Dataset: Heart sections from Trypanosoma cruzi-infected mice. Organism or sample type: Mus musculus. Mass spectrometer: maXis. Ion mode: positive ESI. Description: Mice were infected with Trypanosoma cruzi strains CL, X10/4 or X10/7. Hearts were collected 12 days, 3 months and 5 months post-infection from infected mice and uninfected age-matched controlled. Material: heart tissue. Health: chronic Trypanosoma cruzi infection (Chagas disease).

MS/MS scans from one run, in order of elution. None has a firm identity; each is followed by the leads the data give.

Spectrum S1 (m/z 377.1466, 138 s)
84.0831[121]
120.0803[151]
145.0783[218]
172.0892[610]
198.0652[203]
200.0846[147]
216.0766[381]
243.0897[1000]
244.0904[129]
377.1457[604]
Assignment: Likely Riboflavin, Cc1cc2nc3c(=O)[nH]c(=O)nc-3n(CC(O)C(O)C(O)CO)c2cc1C (C17H20N4O6, [M+H]+). Likely class: Pteridines and derivatives. Estimated probability 0.84.
Peaks: 377.1457 precursor; 243.0897 C12H11N4O2+; 216.0766 C11H10N3O2+; 198.0652 C11H8N3O+; 120.0803 C8H10N+
Candidates for C17H20N4O6 [M+H]+, with the chance of each: Riboflavin, Cc1cc2nc3c(=O)[nH]c(=O)nc-3n(CC(O)C(O)C(O)CO)c2cc1C, p=84%; other, p=16%

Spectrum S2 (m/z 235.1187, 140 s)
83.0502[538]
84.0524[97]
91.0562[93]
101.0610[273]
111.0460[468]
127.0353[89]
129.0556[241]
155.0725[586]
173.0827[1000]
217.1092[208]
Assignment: Tentatively 6-[2-(2-hydroxyethoxy)ethoxy]-6-oxohexanoic acid, O=C(O)CCCCC(=O)OCCOCCO or a related isomer (C10H18O6, [M+H]+). Estimated probability 0.51.
Peaks: 217.1092 C10H17O5+ loss of H2O; 173.0827 C8H13O4+ loss of C2H6O2; 129.0556 C6H9O3+; 111.0460 C6H7O2+; 101.0610 C5H9O2+; 91.0562 C7H7+; 83.0502 C5H7O+
Candidates for C10H18O6 [M+H]+, with the chance of each: 6-[2-(2-hydroxyethoxy)ethoxy]-6-oxohexanoic acid, O=C(O)CCCCC(=O)OCCOCCO, p=42%; bis(2-hydroxyethyl) hexanedioate, O=C(CCCCC(=O)OCCO)OCCO, p=18%; other, p=40%

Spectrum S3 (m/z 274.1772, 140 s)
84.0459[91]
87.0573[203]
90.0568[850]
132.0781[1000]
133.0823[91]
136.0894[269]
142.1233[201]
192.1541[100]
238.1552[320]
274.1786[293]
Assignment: Likely formula C12H23N3O4 ([M+H]+, ion C12H24N3O4+). Likely class: Carboxylic acids and derivatives. Estimated probability 0.71.
Peaks: 274.1786 precursor; 238.1552 C12H20N3O2+ loss of 2 H2O; 142.1233 C8H16NO+; 90.0568 C3H8NO2+; 84.0459 C4H6NO+

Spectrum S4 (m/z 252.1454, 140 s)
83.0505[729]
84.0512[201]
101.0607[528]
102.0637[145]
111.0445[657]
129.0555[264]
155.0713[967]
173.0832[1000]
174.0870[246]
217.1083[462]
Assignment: Composition C10H22NO6+; not identified further. This ion alone may not settle the call. Estimated probability 0.98.
Peaks: 217.1083 C10H17O5+ loss of H2O + NH3; 155.0713 C8H11O3+ loss of C2H11NO3; 129.0555 C6H9O3+; 111.0445 C6H7O2+; 101.0607 C5H9O2+; 83.0505 C5H7O+

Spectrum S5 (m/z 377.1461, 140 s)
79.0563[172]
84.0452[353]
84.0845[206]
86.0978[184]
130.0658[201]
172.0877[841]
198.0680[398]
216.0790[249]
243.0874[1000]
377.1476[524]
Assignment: [M+H]+ of C17H20N4O6; best candidate, uncertain: Riboflavin, Cc1cc2nc3c(=O)[nH]c(=O)nc-3n(CC(O)C(O)C(O)CO)c2cc1C. Likely class: Pteridines and derivatives. Estimated probability 0.66.
Peaks: 377.1476 precursor; 172.0877 C10H10N3+; 130.0658 C9H8N+; 86.0978 C5H12N+; 84.0452 C4H6NO+
Candidates for C17H20N4O6 [M+H]+, with the chance of each: Riboflavin, Cc1cc2nc3c(=O)[nH]c(=O)nc-3n(CC(O)C(O)C(O)CO)c2cc1C, p=66%; Cc1cc2nc(-c3nnco3)c(=O)n(CC(O)C(O)C(O)CO)c2cc1C, p=9%; Cc1cc2nc3[nH]c(=O)n(CC(O)C(O)C(O)CO)c(=O)c3nc2cc1C, p=9%; Cc1ccc2c(nc3c(=O)[nH]c(=O)nc-3n2CC(O)C(O)C(O)CO)c1C, p=4%; other, p=12%

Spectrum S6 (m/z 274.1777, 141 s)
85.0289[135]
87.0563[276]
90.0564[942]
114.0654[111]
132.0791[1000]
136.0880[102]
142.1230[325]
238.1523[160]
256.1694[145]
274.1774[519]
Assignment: Ion formula probably C12H24N3O4+. Estimated probability 0.83.
Peaks: 274.1774 precursor; 142.1230 C8H16NO+; 136.0880 C7H10N3+; 114.0654 C4H8N3O+; 90.0564 C3H8NO2+; 87.0563 C3H7N2O+; 85.0289 C4H5O2+

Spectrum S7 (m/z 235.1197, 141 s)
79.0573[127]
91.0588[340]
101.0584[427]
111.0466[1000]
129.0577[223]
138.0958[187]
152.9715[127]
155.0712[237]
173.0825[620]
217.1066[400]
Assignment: Ion formula probably C11H15N4O2+. Much of the strong signal is not assigned to this ion.

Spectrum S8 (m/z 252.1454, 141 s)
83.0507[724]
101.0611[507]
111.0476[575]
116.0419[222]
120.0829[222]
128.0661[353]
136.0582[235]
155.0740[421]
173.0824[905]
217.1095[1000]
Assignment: Composition C10H22NO6+; not identified further. This ion alone may not settle the call. Much of the strong signal is not assigned to this ion.

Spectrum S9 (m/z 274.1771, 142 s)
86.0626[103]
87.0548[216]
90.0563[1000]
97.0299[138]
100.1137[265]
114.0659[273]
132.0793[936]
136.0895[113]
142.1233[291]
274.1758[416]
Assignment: Ion formula probably C12H24N3O4+. Likely class: Carboxylic acids and derivatives. This scan alone may not settle the call. Estimated probability 0.82.
Peaks: 274.1758 precursor; 142.1233 C8H16NO+; 132.0793 C9H10N+; 114.0659 C4H8N3O+; 100.1137 C6H14N+; 97.0299 C5H5O2+; 90.0563 C3H8NO2+; 87.0548 C3H7N2O+

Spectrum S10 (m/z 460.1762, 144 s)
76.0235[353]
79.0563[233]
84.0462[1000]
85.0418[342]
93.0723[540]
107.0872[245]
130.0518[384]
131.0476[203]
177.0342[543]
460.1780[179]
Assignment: Ion formula probably C19H30N3O8S+. Estimated probability 0.61.
Peaks: 460.1780 precursor; 130.0518 C5H8NO3+; 107.0872 C8H11+; 84.0462 C4H6NO+; 76.0235 C2H6NS+
Candidates for C19H29N3O8S [M+H]+, with the chance of each: CCC=CC=CC(CC(=O)O)SCC(NC(=O)CCC(N)C(=O)O)C(=O)NCC(=O)O (in silico), p=10%; other, p=90%

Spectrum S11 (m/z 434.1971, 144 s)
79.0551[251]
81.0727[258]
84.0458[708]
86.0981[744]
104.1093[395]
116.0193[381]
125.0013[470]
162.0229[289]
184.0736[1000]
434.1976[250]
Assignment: Small ions: 86.0981 C5H12N+, 84.0458 C4H6NO+, 79.0551 C6H7+.

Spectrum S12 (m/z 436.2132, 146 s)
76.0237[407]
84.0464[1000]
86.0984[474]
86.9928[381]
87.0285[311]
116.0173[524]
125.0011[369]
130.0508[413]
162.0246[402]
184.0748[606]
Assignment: Small ions: 86.0984 C5H12N+.

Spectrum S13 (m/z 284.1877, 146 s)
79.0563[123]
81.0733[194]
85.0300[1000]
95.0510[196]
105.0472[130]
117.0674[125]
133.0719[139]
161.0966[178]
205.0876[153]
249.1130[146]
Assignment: Ion formula probably C15H26NO4+.

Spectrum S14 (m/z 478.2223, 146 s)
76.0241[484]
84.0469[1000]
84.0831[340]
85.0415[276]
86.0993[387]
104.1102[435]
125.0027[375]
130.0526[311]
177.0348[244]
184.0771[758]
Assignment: Small ions: 85.0415 C3H5N2O+.

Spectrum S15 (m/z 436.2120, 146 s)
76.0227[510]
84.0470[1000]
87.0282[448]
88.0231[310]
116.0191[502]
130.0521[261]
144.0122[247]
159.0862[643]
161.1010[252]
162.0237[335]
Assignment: Likely formula C18H33N3O7S ([M+H]+, ion C18H34N3O7S+). Estimated probability 0.87.
Peaks: 162.0237 C5H8NO3S+; 161.1010 C8H17OS+; 88.0231 C3H6NS+; 87.0282 C4H7S+; 76.0227 C2H6NS+
Candidates for C18H33N3O7S [M+H]+, with the chance of each: NC(CCC(=O)NC(CSCCCCCCCCO)C(=O)NCC(=O)O)C(=O)O (in silico), p=6%; CCCCCC(CCO)SCC(NC(=O)CCC(N)C(=O)O)C(=O)NCC(=O)O (in silico), p=5%; Glutamyl-S-(C8H17O)-cysteinylglycine, CCCCCCCC(O)SCC(NC(=O)CCC(N)C(=O)O)C(=O)NCC(=O)O, p=3%; other, p=86%
